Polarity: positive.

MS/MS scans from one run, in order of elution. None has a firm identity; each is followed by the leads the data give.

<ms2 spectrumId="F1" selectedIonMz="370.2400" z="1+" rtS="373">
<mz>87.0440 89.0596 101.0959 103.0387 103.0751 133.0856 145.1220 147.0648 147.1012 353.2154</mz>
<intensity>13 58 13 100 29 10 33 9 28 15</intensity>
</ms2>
Tentative formulas, best first: C20H36NO3S+, score 0.52. The first would be C20H35NO3S as [M+H]+. If C20H36NO3S+: fragments: 147.1012 C7H15O3+, 145.1220 C8H17O2+, 103.0751 C5H11O2+, 103.0387 C4H7O3+, 101.0959 C6H13O+, 87.0440 C4H7O2+.

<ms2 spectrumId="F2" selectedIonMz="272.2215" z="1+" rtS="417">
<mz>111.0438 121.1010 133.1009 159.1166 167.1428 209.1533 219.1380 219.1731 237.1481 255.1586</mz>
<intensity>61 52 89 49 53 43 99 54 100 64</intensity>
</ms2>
C15H30NO3+; most likely C15H26O3 as [M+NH4]+. No structure assigned. (p = 0.93).
Annotated peaks: 111.0438 C6H7O2+; 167.1428 C11H19O+; 209.1533 C13H21O2+; 219.1731 C15H23O+

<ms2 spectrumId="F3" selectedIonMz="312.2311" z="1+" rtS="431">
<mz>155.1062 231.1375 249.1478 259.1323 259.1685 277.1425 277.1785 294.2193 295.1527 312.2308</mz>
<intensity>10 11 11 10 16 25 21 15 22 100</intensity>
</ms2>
Precursor loses H2O to 294.2193.
